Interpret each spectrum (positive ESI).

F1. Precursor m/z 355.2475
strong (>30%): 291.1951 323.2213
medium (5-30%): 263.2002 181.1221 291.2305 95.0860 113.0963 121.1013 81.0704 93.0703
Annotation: C20H35O5+; most likely C20H34O5 as [M+H]+. No structure assigned. It comes off at 10.3 min.

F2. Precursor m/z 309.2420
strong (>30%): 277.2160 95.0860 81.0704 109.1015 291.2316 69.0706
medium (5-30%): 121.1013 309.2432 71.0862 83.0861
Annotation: A weak lead: FA 18:3;O methyl ester, C19H32O3, [M+H]+. It comes off at 10.4 min.
Peaks: 69.0706 C5H9+ | 71.0862 C5H11+ | 81.0704 C6H9+ | 83.0861 C6H11+ | 95.0860 C7H11+ | 109.1015 C8H13+ | 121.1013 C9H13+ (C10H20O3 lost) | 277.2160 C18H29O2+ (CH4O lost) | 291.2316 C19H31O2+ (H2O lost) | 309.2432 precursor

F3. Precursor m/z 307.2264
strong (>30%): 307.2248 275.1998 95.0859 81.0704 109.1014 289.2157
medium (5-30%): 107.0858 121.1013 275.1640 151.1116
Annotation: Mass differences fit H2O to 289.2157. Fragments with one fitting formula: 121.1013 C9H13+, 109.1014 C8H13+, 107.0858 C8H11+, 95.0859 C7H11+, 81.0704 C6H9+. No formula scored well. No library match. It comes off at 9.7 min.

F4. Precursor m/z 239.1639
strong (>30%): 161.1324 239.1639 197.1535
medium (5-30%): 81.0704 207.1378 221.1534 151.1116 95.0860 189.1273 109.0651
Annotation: C14H23O3+; most likely C14H22O3 as [M+H]+. No structure assigned. It comes off at 9.0 min.
Peaks: 81.0704 C6H9+ (C8H14O3 lost) | 95.0860 C7H11+ (C7H12O3 lost) | 109.0651 C7H9O+ (C7H14O2 lost) | 151.1116 C10H15O+ (C4H8O2 lost) | 161.1324 C12H17+ (C2H6O3 lost) | 189.1273 C13H17O+ (CH6O2 lost) | 197.1535 C12H21O2+ (C2H2O lost) | 207.1378 C13H19O2+ (CH4O lost) | 221.1534 C14H21O2+ (H2O lost) | 239.1639 precursor

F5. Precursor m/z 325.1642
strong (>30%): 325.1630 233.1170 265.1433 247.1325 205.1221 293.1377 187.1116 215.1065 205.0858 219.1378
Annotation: Mass differences fit C2H4O2 to 265.1433. No formula scored well. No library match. It comes off at 7.0 min.

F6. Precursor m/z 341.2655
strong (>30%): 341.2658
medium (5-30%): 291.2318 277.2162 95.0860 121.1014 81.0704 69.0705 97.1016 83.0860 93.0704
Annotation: Composition C18H38NaO4+; not identified further. Class: Organooxygen compounds. This ion alone may not settle the call. It comes off at 10.6 min.
Peaks: 69.0705 C5H9+ | 81.0704 C6H9+ | 83.0860 C6H11+ | 93.0704 C7H9+ | 95.0860 C7H11+ | 97.1016 C7H13+ | 121.1014 C9H13+ | 341.2658 precursor

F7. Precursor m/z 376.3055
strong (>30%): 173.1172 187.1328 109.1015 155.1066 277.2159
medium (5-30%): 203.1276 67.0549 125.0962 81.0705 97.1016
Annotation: C20H42NO5+; most likely C20H38O5 as [M+NH4]+. No structure assigned. Class: Fatty Acyls. It comes off at 9.1 min.
Peaks: 67.0549 C5H7+ | 81.0705 C6H9+ | 97.1016 C7H13+ | 109.1015 C8H13+ | 125.0962 C8H13O+ | 155.1066 C9H15O2+ | 173.1172 C9H17O3+ | 187.1328 C10H19O3+ (C10H23NO2 lost) | 203.1276 C10H19O4+ (C10H23NO lost) | 277.2159 C18H29O2+ (C2H13NO3 lost)

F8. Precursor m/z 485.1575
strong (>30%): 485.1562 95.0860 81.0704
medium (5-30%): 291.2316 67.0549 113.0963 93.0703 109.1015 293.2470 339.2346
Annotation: Fragments with one fitting formula: 113.0963 C7H13O+, 109.1015 C8H13+, 95.0860 C7H11+, 93.0703 C7H9+, 81.0704 C6H9+. No formula scored well. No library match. It comes off at 7.5 min.

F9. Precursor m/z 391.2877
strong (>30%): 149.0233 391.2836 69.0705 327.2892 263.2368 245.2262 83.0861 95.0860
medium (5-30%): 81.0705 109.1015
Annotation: Fragments with one fitting formula: 149.0233 C8H5O3+, 109.1015 C8H13+, 95.0860 C7H11+, 83.0861 C6H11+, 81.0705 C6H9+. No formula scored well. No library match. It comes off at 10.4 min.

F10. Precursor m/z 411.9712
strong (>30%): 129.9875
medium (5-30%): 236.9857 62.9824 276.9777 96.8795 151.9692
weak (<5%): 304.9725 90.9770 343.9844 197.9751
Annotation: Likely inorganic or metal-containing ion. It comes off at 13.5 min.

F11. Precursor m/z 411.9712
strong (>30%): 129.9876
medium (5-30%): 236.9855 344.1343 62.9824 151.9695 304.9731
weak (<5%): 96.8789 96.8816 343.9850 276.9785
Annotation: Likely inorganic or metal-containing ion. It comes off at 12.4 min.

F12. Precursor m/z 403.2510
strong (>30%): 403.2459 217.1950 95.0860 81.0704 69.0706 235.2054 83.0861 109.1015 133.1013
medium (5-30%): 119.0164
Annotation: Fragments with one fitting formula: 133.1013 C10H13+, 109.1015 C8H13+, 95.0860 C7H11+, 83.0861 C6H11+, 81.0704 C6H9+. Formula candidates: C21H39O5S+, score 0.18. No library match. It comes off at 10.5 min.

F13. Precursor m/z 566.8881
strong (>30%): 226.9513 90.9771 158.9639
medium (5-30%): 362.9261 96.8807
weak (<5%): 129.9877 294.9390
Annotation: Likely inorganic or metal-containing ion. It comes off at 14.0 min.

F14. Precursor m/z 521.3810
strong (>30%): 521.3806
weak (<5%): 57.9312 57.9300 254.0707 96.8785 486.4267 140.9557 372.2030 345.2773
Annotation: Ion formula probably C29H54NaO6+. This ion alone may not settle the call. It comes off at 12.0 min.

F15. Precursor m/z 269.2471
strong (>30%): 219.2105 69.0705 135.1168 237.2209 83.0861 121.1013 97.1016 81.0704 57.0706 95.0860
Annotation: Composition C17H33O2+; not identified further. Class: Fatty Acyls. It comes off at 11.4 min.
Peaks: 57.0706 C4H9+ | 69.0705 C5H9+ | 81.0704 C6H9+ (C11H24O2 lost) | 83.0861 C6H11+ (C11H22O2 lost) | 95.0860 C7H11+ (C10H22O2 lost) | 97.1016 C7H13+ (C10H20O2 lost) | 121.1013 C9H13+ (C8H20O2 lost) | 135.1168 C10H15+ (C7H18O2 lost) | 219.2105 C16H27+ (CH6O2 lost) | 237.2209 C16H29O+ (CH4O lost)

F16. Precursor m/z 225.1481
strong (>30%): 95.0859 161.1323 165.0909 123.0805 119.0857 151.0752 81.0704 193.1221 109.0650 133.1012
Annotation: C13H21O3+; most likely C13H20O3 as [M+H]+. No structure assigned. It comes off at 6.9 min.
Peaks: 81.0704 C6H9+ (C7H12O3 lost) | 95.0859 C7H11+ (C6H10O3 lost) | 109.0650 C7H9O+ (C6H12O2 lost) | 119.0857 C9H11+ (C4H10O3 lost) | 123.0805 C8H11O+ (C5H10O2 lost) | 133.1012 C10H13+ (C3H8O3 lost) | 151.0752 C9H11O2+ (C4H10O lost) | 161.1323 C12H17+ (CH2O2 + H2O lost) | 165.0909 C10H13O2+ (C3H8O lost) | 193.1221 C12H17O2+ (CH4O lost)

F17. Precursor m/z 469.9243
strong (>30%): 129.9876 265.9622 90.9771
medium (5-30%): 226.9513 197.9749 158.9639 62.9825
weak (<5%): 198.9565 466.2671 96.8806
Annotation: Likely inorganic or metal-containing ion. It comes off at 13.4 min.

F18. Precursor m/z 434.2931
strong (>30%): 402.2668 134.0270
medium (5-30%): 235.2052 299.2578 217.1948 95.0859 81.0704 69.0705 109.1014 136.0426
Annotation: C22H44NO5S+; most likely C22H43NO5S as [M+H]+. No structure assigned. Class: Carboxylic acids and derivatives. It comes off at 8.3 min.
Peaks: 69.0705 C5H9+ | 81.0704 C6H9+ | 95.0859 C7H11+ | 109.1014 C8H13+ | 134.0270 C4H8NO2S+ | 136.0426 C4H10NO2S+ | 217.1948 C16H25+ | 235.2052 C16H27O+ (C6H17NO4S lost)

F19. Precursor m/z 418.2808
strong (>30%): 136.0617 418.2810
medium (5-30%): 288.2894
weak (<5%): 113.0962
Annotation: C22H36N5O3+; most likely C22H35N5O3 as [M+H]+. No structure assigned. It comes off at 7.8 min.
Peaks: 136.0617 C5H6N5+ | 418.2810 precursor

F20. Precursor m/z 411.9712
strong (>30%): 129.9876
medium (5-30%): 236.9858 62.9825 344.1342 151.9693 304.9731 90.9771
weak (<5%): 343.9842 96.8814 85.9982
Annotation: Likely inorganic or metal-containing ion. It comes off at 13.0 min.

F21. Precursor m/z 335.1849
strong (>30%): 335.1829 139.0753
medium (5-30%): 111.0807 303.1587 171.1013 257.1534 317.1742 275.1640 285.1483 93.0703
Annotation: Mass differences fit CH4O to 303.1587, C2H4O2 to 275.1640. Fragments with one fitting formula: 111.0807 C7H11O+, 93.0703 C7H9+. No formula scored well. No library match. It comes off at 8.2 min.

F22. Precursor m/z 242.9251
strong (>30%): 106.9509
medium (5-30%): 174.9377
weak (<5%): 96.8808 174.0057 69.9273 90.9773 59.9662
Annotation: Probably not a sample metabolite as such: salt cluster ion, C3HO4F3Na2K+. It comes off at 13.4 min.

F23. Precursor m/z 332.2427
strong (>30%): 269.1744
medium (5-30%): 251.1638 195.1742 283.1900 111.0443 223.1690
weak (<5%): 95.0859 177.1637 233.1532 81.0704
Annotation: C17H34NO5+; most likely C17H30O5 as [M+NH4]+. No structure assigned. It comes off at 9.5 min.

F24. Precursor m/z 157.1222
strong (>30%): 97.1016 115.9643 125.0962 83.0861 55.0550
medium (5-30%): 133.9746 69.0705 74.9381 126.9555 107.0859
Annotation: C9H17O2+; most likely C9H16O2 as [M+H]+. No structure assigned. It comes off at 8.3 min.
Peaks: 55.0550 C4H7+ (C5H10O2 lost) | 69.0705 C5H9+ (C4H8O2 lost) | 83.0861 C6H11+ (C3H6O2 lost) | 97.1016 C7H13+ (C2H4O2 lost) | 107.0859 C8H11+ (CH6O2 lost) | 125.0962 C8H13O+ (CH4O lost)

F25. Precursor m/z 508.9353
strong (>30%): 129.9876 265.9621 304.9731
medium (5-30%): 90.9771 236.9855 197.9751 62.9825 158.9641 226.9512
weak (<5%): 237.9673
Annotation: Likely inorganic or metal-containing ion. It comes off at 13.9 min.

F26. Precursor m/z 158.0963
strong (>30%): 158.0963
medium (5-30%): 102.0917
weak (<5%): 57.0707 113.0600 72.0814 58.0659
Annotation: No formula scored well. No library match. It comes off at 12.1 min.

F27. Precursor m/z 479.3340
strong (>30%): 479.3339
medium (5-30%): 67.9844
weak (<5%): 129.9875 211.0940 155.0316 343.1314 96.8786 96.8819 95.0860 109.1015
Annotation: Ion formula probably C26H48NaO6+. This ion alone may not settle the call. It comes off at 11.5 min.

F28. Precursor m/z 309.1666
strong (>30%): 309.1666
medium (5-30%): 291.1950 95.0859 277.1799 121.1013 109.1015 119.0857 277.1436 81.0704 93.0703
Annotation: C15H26NaO5+; most likely C15H26O5 as [M+Na]+. No structure assigned. This ion alone may not settle the call. It comes off at 8.8 min.
Peaks: 81.0704 C6H9+ | 93.0703 C7H9+ | 95.0859 C7H11+ | 109.1015 C8H13+ | 119.0857 C9H11+ (C6H15NaO5 lost) | 121.1013 C9H13+ (C6H13NaO5 lost) | 309.1666 precursor

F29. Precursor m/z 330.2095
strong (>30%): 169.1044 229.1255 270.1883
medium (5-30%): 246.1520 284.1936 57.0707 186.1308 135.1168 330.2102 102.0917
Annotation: C17H32NO3S+; most likely C17H31NO3S as [M+H]+. No structure assigned. Class: Carboxylic acids and derivatives. It comes off at 9.9 min.
Peaks: 57.0707 C4H9+ | 102.0917 C5H12NO+ | 135.1168 C10H15+ (C7H17NO3S lost) | 169.1044 C10H17S+ (C7H15NO3 lost) | 186.1308 C10H20NS+ (C7H12O3 lost) | 229.1255 C12H21O2S+ (C5H11NO lost) | 246.1520 C12H24NO2S+ (C5H8O lost) | 270.1883 C15H28NOS+ (C2H4O2 lost) | 330.2102 precursor

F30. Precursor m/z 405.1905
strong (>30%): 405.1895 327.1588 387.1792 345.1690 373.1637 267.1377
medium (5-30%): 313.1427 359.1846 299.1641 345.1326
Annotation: C22H29O7+; most likely C22H28O7 as [M+H]+. No structure assigned. It comes off at 7.0 min.
Peaks: 267.1377 C18H19O2+ (C4H10O5 lost) | 299.1641 C19H23O3+ (C3H6O4 lost) | 405.1895 precursor

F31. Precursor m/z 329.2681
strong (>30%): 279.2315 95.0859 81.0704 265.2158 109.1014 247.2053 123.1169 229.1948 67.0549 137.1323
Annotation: C19H37O4+; most likely C19H36O4 as [M+H]+. No structure assigned. It comes off at 10.9 min.
Peaks: 67.0549 C5H7+ | 81.0704 C6H9+ | 95.0859 C7H11+ | 109.1014 C8H13+ | 123.1169 C9H15+ | 137.1323 C10H17+ (C9H20O4 lost) | 229.1948 C17H25+ (C2H12O4 lost) | 247.2053 C17H27O+ (C2H10O3 lost)

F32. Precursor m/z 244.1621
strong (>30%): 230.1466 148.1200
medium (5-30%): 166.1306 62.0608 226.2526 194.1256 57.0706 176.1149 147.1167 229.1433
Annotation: No formula scored well. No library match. It comes off at 7.9 min.

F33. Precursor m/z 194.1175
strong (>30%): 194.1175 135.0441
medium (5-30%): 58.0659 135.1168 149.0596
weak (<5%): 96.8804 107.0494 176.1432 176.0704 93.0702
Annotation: [M]+ of C11H16NO2; a weak lead is (4-carboxyphenyl)methyl-trimethylazanium, C[N+](C)(C)Cc1ccc(C(=O)O)cc1 or something close to it. It comes off at 11.9 min.
Candidates for C11H16NO2 [M]+, with the chance of each: (4-carboxyphenyl)methyl-trimethylazanium, C[N+](C)(C)Cc1ccc(C(=O)O)cc1 (0.34) | (3-carboxyphenyl)methyl-trimethylazanium, C[N+](C)(C)Cc1cccc(C(=O)O)c1 (0.06) | something else (0.60)
Peaks: 58.0659 C3H8N+ (C8H8O2 lost) | 135.0441 C8H7O2+ (C3H9N lost) | 135.1168 C10H15+ (CHNO2 lost) | 149.0596 C9H9O2+ (C2H7N lost) | 194.1175 precursor

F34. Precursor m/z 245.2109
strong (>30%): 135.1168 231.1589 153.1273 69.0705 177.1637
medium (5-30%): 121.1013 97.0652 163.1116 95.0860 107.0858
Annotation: C14H29O3+; most likely C14H28O3 as [M+H]+. No structure assigned. It comes off at 9.3 min.

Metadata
Source given for the study: environmental samples
Instrument: QExactive+
Sample metadata: material: seawater DOM extract (SPE PPL) mixed with algal extract; treatment: DOM plus medium algal extract (15 ug)
Title: DOM LCMS Interlab Ring Trial - Lab 9
Tags: Interlab DOM LCMS ring trial
